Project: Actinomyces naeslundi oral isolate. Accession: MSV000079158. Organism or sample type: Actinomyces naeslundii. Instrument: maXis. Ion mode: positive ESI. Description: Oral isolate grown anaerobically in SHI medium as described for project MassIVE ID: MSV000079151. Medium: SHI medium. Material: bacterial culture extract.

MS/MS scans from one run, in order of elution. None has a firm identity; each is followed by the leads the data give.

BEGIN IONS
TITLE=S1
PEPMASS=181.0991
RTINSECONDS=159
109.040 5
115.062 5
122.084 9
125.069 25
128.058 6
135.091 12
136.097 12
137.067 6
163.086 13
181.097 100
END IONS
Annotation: Best ion formula, uncertain: C9H13N2O2+. May be an in-source fragment.

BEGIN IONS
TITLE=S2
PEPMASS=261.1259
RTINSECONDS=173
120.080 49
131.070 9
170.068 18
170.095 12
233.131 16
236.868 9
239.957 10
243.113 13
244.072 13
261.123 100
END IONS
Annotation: Best ion formula, uncertain: C14H17N2O3+. This scan alone may not settle the call.

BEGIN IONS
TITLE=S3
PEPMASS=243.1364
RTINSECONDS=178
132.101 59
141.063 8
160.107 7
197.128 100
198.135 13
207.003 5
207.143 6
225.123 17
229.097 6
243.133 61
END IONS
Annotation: [M+H]+ of C11H18N2O4; a weak lead is PyroglutamylIsoleucine, CCC(C)C(NC(=O)C1CCC(=O)N1)C(=O)O or something close to it.
Assigned peaks: 243.133 precursor | 225.123 C11H17N2O3+ | 197.128 C10H17N2O2+ | 132.101 C6H14NO2+
Ranked candidates for C11H18N2O4 [M+H]+: Pyroglutamylleucine, CC(C)CC(NC(=O)C1CCC(=O)N1)C(=O)O: 29% | PyroglutamylIsoleucine, CCC(C)C(NC(=O)C1CCC(=O)N1)C(=O)O: 21% | something else: 50%

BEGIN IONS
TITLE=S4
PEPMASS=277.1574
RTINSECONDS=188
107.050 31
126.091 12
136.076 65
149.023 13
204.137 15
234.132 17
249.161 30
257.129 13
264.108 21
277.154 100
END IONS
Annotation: Best ion formula, uncertain: C15H21N2O3+. This scan alone may not settle the call.

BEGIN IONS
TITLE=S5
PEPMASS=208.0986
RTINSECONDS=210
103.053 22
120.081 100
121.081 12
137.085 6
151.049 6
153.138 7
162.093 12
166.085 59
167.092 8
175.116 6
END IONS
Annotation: Tentatively N-acetylphenylalanine, CC(=O)NC(Cc1ccccc1)C(=O)O (C11H13NO3, [M+H]+).
Assigned peaks: 166.085 C9H12NO2+ | 120.081 C8H10N+ | 103.053 C8H7+
Ranked candidates for C11H13NO3 [M+H]+: N-acetylphenylalanine, CC(=O)NC(Cc1ccccc1)C(=O)O: 56% | something else: 44%

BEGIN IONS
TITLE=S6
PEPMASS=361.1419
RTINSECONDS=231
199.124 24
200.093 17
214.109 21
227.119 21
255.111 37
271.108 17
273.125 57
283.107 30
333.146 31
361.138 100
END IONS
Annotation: Best ion formula, uncertain: C18H21N2O6+. This scan alone may not settle the call.

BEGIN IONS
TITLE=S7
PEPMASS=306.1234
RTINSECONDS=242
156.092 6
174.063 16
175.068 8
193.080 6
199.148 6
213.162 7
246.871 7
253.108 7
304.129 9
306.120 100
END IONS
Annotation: Ion formula C16H17N3NaO2+; adduct and structure open. Another ion of the same compound would help confirm this.

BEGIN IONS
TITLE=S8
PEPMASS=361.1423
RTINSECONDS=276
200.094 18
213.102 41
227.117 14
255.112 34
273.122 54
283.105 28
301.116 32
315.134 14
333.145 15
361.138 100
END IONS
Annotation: C18H21N2O6+; most likely C18H20N2O6 as [M+H]+. No structure assigned. This scan alone may not settle the call.
Assigned peaks: 361.138 precursor | 315.134 C17H19N2O4+ | 301.116 C16H17N2O4+ | 283.105 C13H17NO6+• | 273.122 C15H17N2O3+ | 255.112 C15H15N2O2+ | 227.117 C14H15N2O+ | 213.102 C13H13N2O+ | 200.094 C12H12N2O+•

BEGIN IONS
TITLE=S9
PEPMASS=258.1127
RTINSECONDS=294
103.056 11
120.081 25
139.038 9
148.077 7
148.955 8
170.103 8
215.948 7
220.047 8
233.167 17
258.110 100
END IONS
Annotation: Ion formula C13H17NNaO3+; adduct and structure open. Another ion of the same compound would help confirm this.

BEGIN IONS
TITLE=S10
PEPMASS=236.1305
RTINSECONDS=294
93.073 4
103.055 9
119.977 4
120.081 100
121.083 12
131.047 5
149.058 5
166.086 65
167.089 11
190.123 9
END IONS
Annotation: C13H18NO3+; most likely C13H17NO3 as [M+H]+. No structure assigned.
Assigned peaks: 166.086 C9H12NO2+ | 149.058 C9H9O2+ | 120.081 C8H10N+
Ranked candidates for C13H17NO3 [M+H]+: 2-(2-methylpropanoylamino)-3-phenylpropanoic acid, CC(C)C(=O)NC(Cc1ccccc1)C(=O)O: 11% | Phe-C4:0, CCCC(=O)NC(Cc1ccccc1)C(=O)O: 6% | something else: 83%

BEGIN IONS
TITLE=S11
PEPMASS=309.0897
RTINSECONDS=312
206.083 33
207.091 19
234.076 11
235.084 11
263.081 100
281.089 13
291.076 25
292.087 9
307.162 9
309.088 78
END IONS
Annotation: [M+H]+ of C17H12N2O4, probably Flazin, O=C(O)c1cc2c([nH]c3ccccc32)c(-c2ccc(CO)o2)n1. Class: Harmala alkaloids.
Assigned peaks: 309.088 precursor | 291.076 C17H11N2O3+ | 281.089 C16H13N2O3+ | 263.081 C16H11N2O2+ | 207.091 C14H11N2+ | 206.083 C14H10N2+•
Ranked candidates for C17H12N2O4 [M+H]+: Flazin, O=C(O)c1cc2c([nH]c3ccccc32)c(-c2ccc(CO)o2)n1: 76% | something else: 24%

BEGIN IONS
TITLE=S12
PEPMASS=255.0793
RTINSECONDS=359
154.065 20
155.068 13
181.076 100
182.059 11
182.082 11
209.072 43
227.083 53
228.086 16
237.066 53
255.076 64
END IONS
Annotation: C14H11N2O3+; most likely C14H10N2O3 as [M+H]+. No structure assigned. This scan alone may not settle the call.
Assigned peaks: 255.076 precursor | 237.066 C14H9N2O2+ | 182.059 C12H8NO+ | 181.076 C12H9N2+ | 154.065 C11H8N+
Ranked candidates for C14H10N2O3 [M+H]+: 9H-Pyrido(3,4-b)indole-3-carboxylic acid, 1-acetyl-, CC(=O)c1nc(C(=O)O)cc2c1[nH]c1ccccc12: 6% | O=C(O)c1cc2c([nH]c3ccccc32)c(C=CO)n1 (in silico): 6% | something else: 88%

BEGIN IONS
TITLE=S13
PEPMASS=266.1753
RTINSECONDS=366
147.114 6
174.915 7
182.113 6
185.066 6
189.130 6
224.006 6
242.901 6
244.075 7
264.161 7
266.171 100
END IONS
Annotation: Ion formula C13H25NNaO3+; adduct and structure open. Another ion of the same compound would help confirm this.

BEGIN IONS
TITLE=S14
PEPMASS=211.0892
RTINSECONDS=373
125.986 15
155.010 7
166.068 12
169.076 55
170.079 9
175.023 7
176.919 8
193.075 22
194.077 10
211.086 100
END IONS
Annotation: Ion formula C13H11N2O+; adduct and structure open. This scan alone may not settle the call.

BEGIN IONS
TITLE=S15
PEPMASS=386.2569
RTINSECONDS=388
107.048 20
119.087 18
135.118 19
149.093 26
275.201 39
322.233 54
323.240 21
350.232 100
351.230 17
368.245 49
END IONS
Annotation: Best ion formula, uncertain: C20H36NO6+.

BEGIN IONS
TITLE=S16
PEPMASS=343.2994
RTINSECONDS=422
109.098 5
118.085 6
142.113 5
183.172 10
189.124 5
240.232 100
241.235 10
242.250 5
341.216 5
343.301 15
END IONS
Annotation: Best ion formula, uncertain: C19H39N2O3+. This scan alone may not settle the call.
Assigned peaks: 240.232 C15H30NO+ | 118.085 C5H12NO2+

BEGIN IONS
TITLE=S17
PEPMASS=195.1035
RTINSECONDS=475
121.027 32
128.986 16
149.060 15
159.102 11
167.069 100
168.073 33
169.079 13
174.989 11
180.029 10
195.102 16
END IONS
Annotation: C11H15O3+; most likely C11H14O3 as [M+H]+. No structure assigned.
Assigned peaks: 195.102 precursor | 167.069 C9H11O3+ | 149.060 C9H9O2+ | 121.027 C7H5O2+
Ranked candidates for C11H14O3 [M+H]+: Butyl paraben, CCCCOC(=O)c1ccc(O)cc1: 11% | Ethyl 4-ethoxybenzoate, CCOC(=O)c1ccc(OCC)cc1: 6% | something else: 83%

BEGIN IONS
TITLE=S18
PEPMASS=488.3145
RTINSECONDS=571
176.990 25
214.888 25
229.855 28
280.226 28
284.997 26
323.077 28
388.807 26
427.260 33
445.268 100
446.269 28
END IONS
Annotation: Ion formula C23H48NNaO6P+; adduct and structure open. Another ion of the same compound would help confirm this.

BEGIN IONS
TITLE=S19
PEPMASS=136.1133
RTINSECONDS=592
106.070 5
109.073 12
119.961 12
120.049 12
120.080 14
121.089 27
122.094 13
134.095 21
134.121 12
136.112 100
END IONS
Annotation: Best ion formula, uncertain: C9H14N+. This scan alone may not settle the call.

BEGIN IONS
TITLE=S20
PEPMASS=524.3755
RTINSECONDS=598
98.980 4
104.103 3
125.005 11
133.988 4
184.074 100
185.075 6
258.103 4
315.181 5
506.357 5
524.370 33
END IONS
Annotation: Best ion formula, uncertain: C26H55NO7P+.
Assigned peaks: 524.370 precursor | 506.357 C26H53NO6P+ | 184.074 C5H15NO4P+

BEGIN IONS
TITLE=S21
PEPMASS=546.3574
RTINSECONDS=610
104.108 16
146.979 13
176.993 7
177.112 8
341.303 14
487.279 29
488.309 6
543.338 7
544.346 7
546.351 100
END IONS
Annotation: Best ion formula, uncertain: C26H54NNaO7P+.

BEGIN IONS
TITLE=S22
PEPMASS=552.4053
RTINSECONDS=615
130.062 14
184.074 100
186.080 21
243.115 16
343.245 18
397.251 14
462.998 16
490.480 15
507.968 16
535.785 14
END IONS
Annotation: Best ion formula, uncertain: C28H59NO7P+.

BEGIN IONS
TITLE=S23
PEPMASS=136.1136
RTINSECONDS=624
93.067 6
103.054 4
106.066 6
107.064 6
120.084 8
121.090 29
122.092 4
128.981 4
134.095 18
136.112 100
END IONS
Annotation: Best ion formula, uncertain: C9H14N+. This scan alone may not settle the call.

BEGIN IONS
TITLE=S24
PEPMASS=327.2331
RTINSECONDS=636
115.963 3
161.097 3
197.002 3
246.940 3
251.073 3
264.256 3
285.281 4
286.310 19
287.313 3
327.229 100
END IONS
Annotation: Best ion formula, uncertain: C20H32NaO2+. Another ion of the same compound would help confirm this.

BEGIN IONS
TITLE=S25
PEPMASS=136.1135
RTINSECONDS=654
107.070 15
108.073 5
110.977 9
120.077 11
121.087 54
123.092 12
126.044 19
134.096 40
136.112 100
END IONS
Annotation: Best ion formula, uncertain: C9H14N+. This scan alone may not settle the call.

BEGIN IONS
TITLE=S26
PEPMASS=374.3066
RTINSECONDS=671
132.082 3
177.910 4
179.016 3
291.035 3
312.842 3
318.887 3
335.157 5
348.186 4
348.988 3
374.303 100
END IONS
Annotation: Best ion formula, uncertain: C22H41NNaO2+. Another ion of the same compound would help confirm this.

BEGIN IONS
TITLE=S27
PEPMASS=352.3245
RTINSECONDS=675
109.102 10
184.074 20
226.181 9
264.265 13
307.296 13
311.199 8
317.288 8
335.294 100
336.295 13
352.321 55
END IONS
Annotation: Best ion formula, uncertain: C22H42NO2+. This scan alone may not settle the call.
Assigned peaks: 352.321 precursor | 335.294 C22H39O2+

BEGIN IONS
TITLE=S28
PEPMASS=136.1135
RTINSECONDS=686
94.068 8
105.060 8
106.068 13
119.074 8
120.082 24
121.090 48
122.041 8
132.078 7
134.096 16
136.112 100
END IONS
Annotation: Ion formula C9H14N+; adduct and structure open.

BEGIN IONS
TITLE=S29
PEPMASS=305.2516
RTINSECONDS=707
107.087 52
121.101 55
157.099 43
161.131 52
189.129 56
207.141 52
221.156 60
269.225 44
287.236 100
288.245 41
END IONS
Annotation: Best ion formula, uncertain: C20H33O2+.

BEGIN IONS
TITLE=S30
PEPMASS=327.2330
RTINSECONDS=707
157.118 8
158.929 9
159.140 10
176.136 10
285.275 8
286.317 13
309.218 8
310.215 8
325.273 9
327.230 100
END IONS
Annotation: Ion formula C20H32NaO2+; adduct and structure open. Another ion of the same compound would help confirm this.
